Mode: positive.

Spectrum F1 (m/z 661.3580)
67.0551	0.48 C5H7+
68.9979	0.32 C3HO2+
79.0550	0.42 C6H7+
81.0342	0.70 C5H5O+
81.0706	0.46 C6H9+
91.0549	0.39 C7H7+
93.0704	0.39 C7H9+
95.0497	0.56 C6H7O+
95.0861	0.34 C7H11+
105.0703	0.33 C8H9+
111.0081	0.64 C5H3O3+
121.1013	0.31 C9H13+
131.0856	0.28 C10H11+
139.0390	0.58 C7H7O3+
317.2112	0.39 C20H29O3+
333.2061	1.00 C20H29O4+
335.2213	0.47 C20H31O4+
607.3262	0.39 C36H47O8+ (3 H2O lost)
Annotation: Likely formula C36H52O11 ([M+H]+, ion C36H53O11+). Confidence 0.71. CE 27.5.
Structure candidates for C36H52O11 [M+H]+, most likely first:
  Reveromycin B, CCCCC1(C(C=CC(C)=CC(=O)O)OC(=O)CCC(=O)O)CCC2(CCC(C)C(CC=C(C)C=CC(O)C(C)C=CC(=O)O)O2)O1, p=0.18
  Reveromycin, CCCCC1(OC(=O)CCC(=O)O)CCC2(CCC(C)C(CC=C(C)C=CC(O)C(C)C=CC(=O)O)O2)OC1C=CC(C)=CC(=O)O, p=0.12
  none of these, p=0.70

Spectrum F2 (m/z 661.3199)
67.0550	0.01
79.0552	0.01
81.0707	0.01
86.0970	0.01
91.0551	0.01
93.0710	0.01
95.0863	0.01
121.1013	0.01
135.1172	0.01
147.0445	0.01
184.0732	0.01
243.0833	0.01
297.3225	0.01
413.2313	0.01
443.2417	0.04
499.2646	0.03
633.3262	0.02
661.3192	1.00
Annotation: Losses from the precursor: CO to 633.3262. Low-mass fragments fit 135.1172 C10H15+, 121.1013 C9H13+, 86.0970 C5H12N+. No formula scored well. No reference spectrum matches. CE 27.5.

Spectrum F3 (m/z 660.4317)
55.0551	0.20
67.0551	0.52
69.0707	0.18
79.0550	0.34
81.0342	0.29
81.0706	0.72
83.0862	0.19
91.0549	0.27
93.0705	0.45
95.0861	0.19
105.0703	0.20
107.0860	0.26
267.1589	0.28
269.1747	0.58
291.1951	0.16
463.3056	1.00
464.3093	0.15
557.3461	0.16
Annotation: Low-mass fragments fit 107.0860 C8H11+, 105.0703 C8H9+, 95.0861 C7H11+, 93.0705 C7H9+, 91.0549 C7H7+. Often a marker: 91.0549 (benzyl or tropylium); isomers are possible. No formula scored well. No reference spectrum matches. CE 27.5.

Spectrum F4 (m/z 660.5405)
55.0551	0.27 C4H7+
57.0708	0.39 C4H9+
67.0550	0.83 C5H7+
69.0547	0.24
69.0708	0.24 C5H9+
71.0863	0.35 C5H11+
79.0549	0.22 C6H7+
81.0705	0.69 C6H9+
83.0863	0.25 C6H11+
93.0704	0.34 C7H9+
95.0861	0.45 C7H11+
107.0860	0.22 C8H11+
109.1015	0.51 C8H13+
229.1434	0.57 C12H21O4+
269.1745	0.29 C15H25O4+
313.2734	1.00 C19H37O3+
467.3738	0.36
507.4029	0.39
Annotation: Tentative composition C37H74NO8+. CE 27.5.

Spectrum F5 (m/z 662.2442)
69.0343	0.02
79.0185	0.03
81.0342	0.08 C5H5O+
85.0291	0.03
97.0290	0.06 C5H5O2+
100.1126	0.03
107.0132	0.02
109.0288	0.05 C6H5O2+
125.0235	0.03
127.0393	0.07 C6H7O3+
137.0598	0.06 C8H9O2+
143.0341	0.04 C6H7O4+
153.0183	1.00 C7H5O4+
154.0216	0.03
171.0289	0.12 C7H7O5+
189.0912	0.04 C12H13O2+
297.0606	0.08 C13H13O8+
315.0711	0.08 C13H15O9+
Annotation: Tentative composition C32H40NO14+. Confidence 0.82. CE 27.5.

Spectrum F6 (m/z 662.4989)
55.0551	0.13 C4H7+
67.0551	0.47 C5H7+
69.0707	0.16 C5H9+
79.0550	0.35 C6H7+
81.0706	0.73 C6H9+
91.0549	0.25 C7H7+
93.0705	0.30 C7H9+
95.0861	0.32 C7H11+
105.0704	0.21 C8H9+
107.0860	0.18 C8H11+
119.0860	0.15 C9H11+
121.1015	0.14 C9H13+
275.2009	0.36 C18H27O2+
335.2581	1.00 C21H35O3+
349.2368	0.14 C21H33O4+
367.2484	0.23 C21H35O5+
609.4514	0.19 C39H61O5+ (2 H2O + NH3 lost)
627.4606	0.20
Annotation: Tentative composition C39H68NO7+. Confidence 0.59. CE 27.5.

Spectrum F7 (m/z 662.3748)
67.0551	0.37 C5H7+
79.0550	0.39 C6H7+
81.0343	0.51 C5H5O+
81.0706	0.31 C6H9+
91.0548	0.48 C7H7+
93.0705	0.42 C7H9+
119.0495	0.31 C8H7O+
135.1170	0.33 C10H15+
145.0285	0.53 C9H5O2+
147.0442	0.94 C9H7O2+
148.0475	0.30
177.0548	1.00 C10H9O3+
178.0583	0.33
193.1224	0.34 C12H17O2+
211.1331	0.48 C12H19O3+
255.1594	0.72 C14H23O4+
447.2744	0.58
465.2850	0.84 C26H41O7+
Annotation: Likely formula C32H52O13 ([M+NH4]+, ion C32H56NO13+). Confidence 0.89. CE 27.5.

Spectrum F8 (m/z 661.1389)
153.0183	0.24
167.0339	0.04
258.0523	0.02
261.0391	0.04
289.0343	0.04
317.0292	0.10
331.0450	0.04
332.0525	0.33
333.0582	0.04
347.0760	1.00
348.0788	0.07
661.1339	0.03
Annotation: Formula candidates: C28H30NaO17+, score 0.29. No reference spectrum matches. CE 27.5.

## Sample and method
Source given for the study: Persicaria chinensis
Instrument: Q Exactive
Title: Reference metabolome of Persicaria chinensis, several tissues, redundant spectra removed
